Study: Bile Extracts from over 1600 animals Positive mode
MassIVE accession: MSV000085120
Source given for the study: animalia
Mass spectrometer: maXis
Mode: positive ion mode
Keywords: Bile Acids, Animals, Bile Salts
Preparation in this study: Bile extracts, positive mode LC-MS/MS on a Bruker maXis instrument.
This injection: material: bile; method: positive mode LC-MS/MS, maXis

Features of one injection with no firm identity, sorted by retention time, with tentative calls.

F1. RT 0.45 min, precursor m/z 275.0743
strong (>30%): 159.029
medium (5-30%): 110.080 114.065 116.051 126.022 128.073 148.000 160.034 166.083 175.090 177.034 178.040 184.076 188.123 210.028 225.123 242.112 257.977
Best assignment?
Tentatively Deoxyinosine, O=c1[nH]cnc2c1ncn2C1CC(O)C(CO)O1 or a related isomer (C10H12N4O4, [M+Na]+). Another ion of the same compound would help confirm this.
Peak formulas, by exact mass: 114.065 C4H8N3O+; 148.000 C5H3NNaO3+

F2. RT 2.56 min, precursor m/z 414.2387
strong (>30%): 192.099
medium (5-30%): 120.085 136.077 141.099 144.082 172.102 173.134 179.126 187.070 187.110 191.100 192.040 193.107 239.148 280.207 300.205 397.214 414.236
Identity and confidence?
Tentative composition C23H32N3O4+. This scan alone may not settle the call.

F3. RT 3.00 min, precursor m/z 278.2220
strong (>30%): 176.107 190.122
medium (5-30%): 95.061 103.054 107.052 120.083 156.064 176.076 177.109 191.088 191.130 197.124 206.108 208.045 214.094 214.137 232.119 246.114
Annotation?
Ranked ion formulas (unconfirmed): C16H28N3O+, score 0.19. By mass alone: 103.054 C8H7+, 95.061 C5H7N2+.

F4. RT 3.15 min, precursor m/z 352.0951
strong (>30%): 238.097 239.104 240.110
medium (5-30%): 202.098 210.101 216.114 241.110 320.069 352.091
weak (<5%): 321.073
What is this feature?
Ranked ion formulas (unconfirmed): C15H18N3O5S+, score 0.78. If right, neutral C15H17N3O5S, [M+H]+. Under C15H18N3O5S+: fragments: 320.069 C14H14N3O4S+, 238.097 C14H12N3O+, 210.101 C13H12N3+, 202.098 C11H12N3O+. Neutral losses: CH4O to 320.069.

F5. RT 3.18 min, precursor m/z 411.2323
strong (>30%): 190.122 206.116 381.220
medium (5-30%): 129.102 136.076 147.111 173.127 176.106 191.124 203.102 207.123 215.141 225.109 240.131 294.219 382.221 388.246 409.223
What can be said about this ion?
By mass alone: 136.076 C8H10NO+.

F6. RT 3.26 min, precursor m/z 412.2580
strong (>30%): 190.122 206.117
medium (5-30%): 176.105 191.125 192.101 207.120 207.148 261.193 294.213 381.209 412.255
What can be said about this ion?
Tentative composition C24H34N3O3+.
Peak formulas, by exact mass: 190.122 C12H16NO+; 192.101 C11H14NO2+; 206.117 C12H16NO2+; 207.148 C12H19N2O+; 412.255 C24H34N3O3+ (precursor)

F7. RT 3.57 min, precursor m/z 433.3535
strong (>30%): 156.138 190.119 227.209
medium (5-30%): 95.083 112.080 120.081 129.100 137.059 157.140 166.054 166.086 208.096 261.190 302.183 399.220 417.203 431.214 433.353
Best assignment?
By mass alone: 120.081 C8H10N+.

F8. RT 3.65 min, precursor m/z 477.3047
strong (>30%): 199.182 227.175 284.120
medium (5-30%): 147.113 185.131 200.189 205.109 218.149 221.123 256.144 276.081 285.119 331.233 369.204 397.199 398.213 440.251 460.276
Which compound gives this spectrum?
Tentative composition C25H41N4O5+.

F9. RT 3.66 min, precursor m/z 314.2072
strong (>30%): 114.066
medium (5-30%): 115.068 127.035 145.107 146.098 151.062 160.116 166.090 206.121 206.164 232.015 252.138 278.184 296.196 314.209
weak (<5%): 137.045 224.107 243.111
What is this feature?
Ranked ion formulas (unconfirmed): C15H28N3O4+, score 0.19. Neutral losses: H2O to 296.196.

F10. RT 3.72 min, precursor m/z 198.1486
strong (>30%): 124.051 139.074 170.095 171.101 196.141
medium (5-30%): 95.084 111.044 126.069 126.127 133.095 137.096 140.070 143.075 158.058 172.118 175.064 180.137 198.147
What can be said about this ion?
Tentative composition C11H20NO2+. Some main peaks are unassigned, so the spectrum may be mixed.

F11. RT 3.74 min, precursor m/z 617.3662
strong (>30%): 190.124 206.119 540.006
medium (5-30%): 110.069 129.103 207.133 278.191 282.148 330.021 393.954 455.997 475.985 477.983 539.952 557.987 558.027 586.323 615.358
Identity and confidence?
Neutral losses: CH5N to 586.323. By mass alone: 129.103 C6H13N2O+.

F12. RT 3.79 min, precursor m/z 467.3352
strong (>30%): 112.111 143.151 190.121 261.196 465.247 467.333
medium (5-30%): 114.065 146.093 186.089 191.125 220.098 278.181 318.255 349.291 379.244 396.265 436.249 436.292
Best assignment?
Neutral losses: CH5N to 436.292. By mass alone: 112.111 C7H14N+.

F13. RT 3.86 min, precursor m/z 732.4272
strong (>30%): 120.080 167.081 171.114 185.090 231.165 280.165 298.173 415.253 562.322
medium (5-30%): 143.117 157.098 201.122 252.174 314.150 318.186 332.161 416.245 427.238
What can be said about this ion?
Ion C36H58N7O9+, likely [M+H]+ of C36H57N7O9; structure open.
Peak formulas, by exact mass: 120.080 C8H10N+; 143.117 C7H15N2O+; 167.081 C8H11N2O2+; 201.122 C9H17N2O3+; 252.174 C18H22N+; 280.165 C14H22N3O3+; 415.253 C19H35N4O6+; 416.245 C13H34N7O8+; 427.238 C16H35N4O9+

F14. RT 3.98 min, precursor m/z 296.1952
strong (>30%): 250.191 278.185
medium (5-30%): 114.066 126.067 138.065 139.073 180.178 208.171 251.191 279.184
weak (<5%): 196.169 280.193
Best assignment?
Ion C15H26N3O3+, likely [M+H]+ of C15H25N3O3; structure open.
Peak formulas, by exact mass: 114.066 C4H8N3O+; 138.065 C6H8N3O+; 139.073 C6H9N3O+•; 196.169 C12H22NO+; 250.191 C14H24N3O+; 278.185 C15H24N3O2+

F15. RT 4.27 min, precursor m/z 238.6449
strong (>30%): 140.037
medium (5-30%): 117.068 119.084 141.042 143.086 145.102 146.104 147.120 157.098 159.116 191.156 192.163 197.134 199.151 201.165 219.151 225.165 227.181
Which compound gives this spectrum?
Unassigned.
